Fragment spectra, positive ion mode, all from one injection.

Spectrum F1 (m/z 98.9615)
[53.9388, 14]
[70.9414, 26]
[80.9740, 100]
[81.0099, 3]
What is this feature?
Reads as inorganic or metal-containing ion.

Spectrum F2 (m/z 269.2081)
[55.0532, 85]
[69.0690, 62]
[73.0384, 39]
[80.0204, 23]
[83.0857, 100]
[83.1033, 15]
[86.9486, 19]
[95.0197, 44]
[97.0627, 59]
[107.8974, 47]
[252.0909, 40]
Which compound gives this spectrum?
Fragments with one fitting formula: 69.0690 C5H9+, 55.0532 C4H7+.

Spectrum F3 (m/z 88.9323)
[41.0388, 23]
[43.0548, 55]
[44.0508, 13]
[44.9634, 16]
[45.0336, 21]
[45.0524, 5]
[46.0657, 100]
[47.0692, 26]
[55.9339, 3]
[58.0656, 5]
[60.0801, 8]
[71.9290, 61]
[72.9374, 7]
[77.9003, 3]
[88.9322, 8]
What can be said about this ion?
Likely iron adduct ion: FeHO2+.

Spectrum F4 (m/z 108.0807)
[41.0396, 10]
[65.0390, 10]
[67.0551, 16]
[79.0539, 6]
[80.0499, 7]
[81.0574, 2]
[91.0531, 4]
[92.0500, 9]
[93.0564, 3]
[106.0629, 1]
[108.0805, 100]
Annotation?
Composition C7H10N+; not identified further. Likely class: Pyridines and derivatives.
Peak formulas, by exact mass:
  65.0390 C5H5+ loss of C2H5N
  79.0539 C6H7+ loss of CH3N
  80.0499 C5H6N+ loss of C2H4
  91.0531 C7H7+ loss of NH3
  92.0500 C6H6N+ loss of CH4
  93.0564 C6H7N+•
  108.0805 C7H10N+ (precursor)

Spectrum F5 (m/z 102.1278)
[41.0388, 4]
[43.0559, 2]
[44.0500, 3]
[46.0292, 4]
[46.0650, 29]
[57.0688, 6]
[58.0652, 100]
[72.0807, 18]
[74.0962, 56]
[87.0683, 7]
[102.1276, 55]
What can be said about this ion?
Likely Triethylamine, CCN(CC)CC (C6H15N, [M+H]+). Likely class: Organonitrogen compounds.
Ranked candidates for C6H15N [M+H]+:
  0.80 Triethylamine, CCN(CC)CC
  0.20 other
Peak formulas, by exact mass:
  46.0650 C2H8N+ loss of C4H8
  57.0688 C4H9+ loss of C2H7N
  58.0652 C3H8N+ loss of C3H8
  72.0807 C4H10N+ loss of C2H6
  74.0962 C4H12N+ loss of C2H4
  102.1276 C6H16N+ (precursor)

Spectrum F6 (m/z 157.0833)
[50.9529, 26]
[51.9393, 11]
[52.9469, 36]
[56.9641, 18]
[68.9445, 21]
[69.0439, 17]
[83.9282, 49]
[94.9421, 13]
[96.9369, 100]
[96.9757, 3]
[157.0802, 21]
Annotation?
Reads as inorganic or metal-containing ion.

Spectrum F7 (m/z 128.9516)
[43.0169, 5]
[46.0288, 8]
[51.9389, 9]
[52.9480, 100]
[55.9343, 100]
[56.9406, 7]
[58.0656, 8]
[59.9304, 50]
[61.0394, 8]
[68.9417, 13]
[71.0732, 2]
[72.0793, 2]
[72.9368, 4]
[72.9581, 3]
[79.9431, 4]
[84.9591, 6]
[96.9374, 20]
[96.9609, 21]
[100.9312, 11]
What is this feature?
Reads as inorganic or metal-containing ion.

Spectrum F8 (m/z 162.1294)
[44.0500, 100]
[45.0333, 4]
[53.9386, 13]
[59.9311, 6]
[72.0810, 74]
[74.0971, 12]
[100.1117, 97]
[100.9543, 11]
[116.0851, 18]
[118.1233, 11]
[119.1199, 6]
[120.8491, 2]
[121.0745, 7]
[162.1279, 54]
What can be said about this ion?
Fragments with one fitting formula: 100.1117 C6H14N+, 72.0810 C4H10N+, 44.0500 C2H6N+.

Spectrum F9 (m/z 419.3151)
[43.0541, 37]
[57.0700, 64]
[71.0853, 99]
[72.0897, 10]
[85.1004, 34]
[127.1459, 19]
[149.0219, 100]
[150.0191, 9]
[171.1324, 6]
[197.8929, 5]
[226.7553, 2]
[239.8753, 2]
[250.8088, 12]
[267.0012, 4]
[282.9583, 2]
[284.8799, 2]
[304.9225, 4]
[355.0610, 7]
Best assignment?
Tentatively Diisononyl phthalate, CC(C)CCCCCCOC(=O)c1ccccc1C(=O)OCCCCCCC(C)C or a related isomer (C26H42O4, [M+H]+). Likely class: Benzene and substituted derivatives.
Ranked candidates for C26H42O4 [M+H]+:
  0.69 Diisononyl phthalate, CC(C)CCCCCCOC(=O)c1ccccc1C(=O)OCCCCCCC(C)C
  0.08 Bis(3,5,5-trimethylhexyl) phthalate, CC(CCOC(=O)c1ccccc1C(=O)OCCC(C)CC(C)(C)C)CC(C)(C)C
  0.23 other
Peak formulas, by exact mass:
  43.0541 C3H7+
  57.0700 C4H9+
  71.0853 C5H11+
  85.1004 C6H13+
  149.0219 C8H5O3+

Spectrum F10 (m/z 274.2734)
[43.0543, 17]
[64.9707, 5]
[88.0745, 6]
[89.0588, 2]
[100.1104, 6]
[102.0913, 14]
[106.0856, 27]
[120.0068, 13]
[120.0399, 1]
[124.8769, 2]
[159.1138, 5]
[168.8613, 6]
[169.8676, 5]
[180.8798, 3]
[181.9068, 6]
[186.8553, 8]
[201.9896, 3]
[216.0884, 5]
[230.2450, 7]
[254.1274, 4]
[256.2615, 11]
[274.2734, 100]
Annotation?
Tentatively Lauryldiethanolamine, CCCCCCCCCCCCN(CCO)CCO or a related isomer (C16H35NO2, [M+H]+). Likely class: Organonitrogen compounds.
Ranked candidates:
  0.64 Lauryldiethanolamine, CCCCCCCCCCCCN(CCO)CCO as [M+H]+
  0.10 Palmitic acid, CCCCCCCCCCCCCCCC(=O)O as [M+NH4]+
  0.26 other
Peak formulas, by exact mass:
  43.0543 C3H7+
  88.0745 C4H10NO+
  102.0913 C5H12NO+
  106.0856 C4H12NO2+
  256.2615 C16H34NO+ loss of H2O
  274.2734 C16H36NO2+ (precursor)

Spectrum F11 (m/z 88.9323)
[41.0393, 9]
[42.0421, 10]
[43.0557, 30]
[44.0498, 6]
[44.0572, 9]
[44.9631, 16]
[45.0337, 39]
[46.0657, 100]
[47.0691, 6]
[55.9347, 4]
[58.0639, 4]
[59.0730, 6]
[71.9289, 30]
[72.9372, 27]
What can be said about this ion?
Likely iron adduct ion: FeHO2+.

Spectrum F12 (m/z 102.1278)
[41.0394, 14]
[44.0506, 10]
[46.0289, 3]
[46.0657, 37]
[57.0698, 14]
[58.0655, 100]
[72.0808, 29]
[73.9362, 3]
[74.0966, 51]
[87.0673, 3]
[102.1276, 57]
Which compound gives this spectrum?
Likely Triethylamine, CCN(CC)CC (C6H15N, [M+H]+). Likely class: Organonitrogen compounds.
Ranked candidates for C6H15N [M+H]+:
  0.80 Triethylamine, CCN(CC)CC
  0.20 other
Peak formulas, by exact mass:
  41.0394 C3H5+ loss of C3H11N
  46.0657 C2H8N+ loss of C4H8
  57.0698 C4H9+ loss of C2H7N
  58.0655 C3H8N+ loss of C3H8
  72.0808 C4H10N+ loss of C2H6
  74.0966 C4H12N+ loss of C2H4
  102.1276 C6H16N+ (precursor)

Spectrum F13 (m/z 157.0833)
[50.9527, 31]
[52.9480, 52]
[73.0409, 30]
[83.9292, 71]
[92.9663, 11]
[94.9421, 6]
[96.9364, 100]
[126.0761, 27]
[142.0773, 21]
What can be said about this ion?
Reads as inorganic or metal-containing ion.

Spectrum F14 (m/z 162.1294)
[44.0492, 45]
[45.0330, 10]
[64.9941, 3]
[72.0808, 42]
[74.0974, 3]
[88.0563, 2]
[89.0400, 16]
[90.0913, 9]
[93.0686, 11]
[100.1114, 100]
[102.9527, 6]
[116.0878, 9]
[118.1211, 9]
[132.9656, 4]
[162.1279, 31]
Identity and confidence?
Fragments with one fitting formula: 100.1114 C6H14N+, 72.0808 C4H10N+, 44.0492 C2H6N+.

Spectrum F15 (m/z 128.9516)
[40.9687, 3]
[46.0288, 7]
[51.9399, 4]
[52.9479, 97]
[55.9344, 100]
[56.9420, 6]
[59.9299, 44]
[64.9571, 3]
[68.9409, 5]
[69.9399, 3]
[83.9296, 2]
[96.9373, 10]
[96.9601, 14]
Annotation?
Reads as inorganic or metal-containing ion.

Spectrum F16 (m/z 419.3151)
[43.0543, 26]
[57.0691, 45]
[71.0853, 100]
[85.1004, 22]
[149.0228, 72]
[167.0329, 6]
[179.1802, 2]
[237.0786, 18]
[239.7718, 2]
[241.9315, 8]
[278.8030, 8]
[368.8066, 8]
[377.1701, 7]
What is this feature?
Tentatively Diisononyl phthalate, CC(C)CCCCCCOC(=O)c1ccccc1C(=O)OCCCCCCC(C)C or a related isomer (C26H42O4, [M+H]+).
Ranked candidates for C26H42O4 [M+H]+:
  0.69 Diisononyl phthalate, CC(C)CCCCCCOC(=O)c1ccccc1C(=O)OCCCCCCC(C)C
  0.08 Bis(3,5,5-trimethylhexyl) phthalate, CC(CCOC(=O)c1ccccc1C(=O)OCCC(C)CC(C)(C)C)CC(C)(C)C
  0.23 other
Peak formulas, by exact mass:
  43.0543 C3H7+
  57.0691 C4H9+
  71.0853 C5H11+
  85.1004 C6H13+
  149.0228 C8H5O3+
  167.0329 C8H7O4+

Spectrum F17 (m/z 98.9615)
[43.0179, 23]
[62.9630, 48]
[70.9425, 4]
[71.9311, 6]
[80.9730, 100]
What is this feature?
Reads as inorganic or metal-containing ion.

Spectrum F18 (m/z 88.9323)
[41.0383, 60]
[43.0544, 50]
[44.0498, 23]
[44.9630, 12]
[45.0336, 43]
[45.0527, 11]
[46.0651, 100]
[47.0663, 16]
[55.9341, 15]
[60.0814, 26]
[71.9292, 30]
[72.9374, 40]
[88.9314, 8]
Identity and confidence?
Likely iron adduct ion: FeHO2+.

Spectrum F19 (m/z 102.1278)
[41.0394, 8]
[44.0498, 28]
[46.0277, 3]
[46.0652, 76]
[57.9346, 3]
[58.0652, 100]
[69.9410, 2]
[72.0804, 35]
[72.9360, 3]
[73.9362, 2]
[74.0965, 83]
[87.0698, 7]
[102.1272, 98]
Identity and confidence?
Likely Triethylamine, CCN(CC)CC (C6H15N, [M+H]+). Likely class: Organonitrogen compounds.
Ranked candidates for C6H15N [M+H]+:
  0.80 Triethylamine, CCN(CC)CC
  0.20 other
Peak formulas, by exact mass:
  41.0394 C3H5+ loss of C3H11N
  44.0498 C2H6N+ loss of C4H10
  46.0652 C2H8N+ loss of C4H8
  58.0652 C3H8N+ loss of C3H8
  72.0804 C4H10N+ loss of C2H6
  74.0965 C4H12N+ loss of C2H4
  102.1272 C6H16N+ (precursor)

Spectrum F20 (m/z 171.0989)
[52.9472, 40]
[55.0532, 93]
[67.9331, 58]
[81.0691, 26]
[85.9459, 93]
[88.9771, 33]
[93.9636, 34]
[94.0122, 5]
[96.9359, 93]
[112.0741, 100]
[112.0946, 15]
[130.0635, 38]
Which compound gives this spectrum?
Fragments with one fitting formula: 81.0691 C6H9+, 55.0532 C4H7+.

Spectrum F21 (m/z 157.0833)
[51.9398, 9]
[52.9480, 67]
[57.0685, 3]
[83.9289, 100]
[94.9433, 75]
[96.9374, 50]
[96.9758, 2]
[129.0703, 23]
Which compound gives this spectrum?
Reads as inorganic or metal-containing ion.

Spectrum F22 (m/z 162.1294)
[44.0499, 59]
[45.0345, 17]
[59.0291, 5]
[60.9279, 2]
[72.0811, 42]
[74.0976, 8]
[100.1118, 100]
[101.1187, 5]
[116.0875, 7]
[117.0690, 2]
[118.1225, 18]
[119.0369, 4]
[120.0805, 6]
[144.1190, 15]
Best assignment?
Precursor loses H2O to 144.1190. Fragments with one fitting formula: 120.0805 C8H10N+, 100.1118 C6H14N+, 72.0811 C4H10N+, 44.0499 C2H6N+.

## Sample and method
Sample origin: Homo sapiens
MS platform: 6545 Q-TOF LC/MS
Study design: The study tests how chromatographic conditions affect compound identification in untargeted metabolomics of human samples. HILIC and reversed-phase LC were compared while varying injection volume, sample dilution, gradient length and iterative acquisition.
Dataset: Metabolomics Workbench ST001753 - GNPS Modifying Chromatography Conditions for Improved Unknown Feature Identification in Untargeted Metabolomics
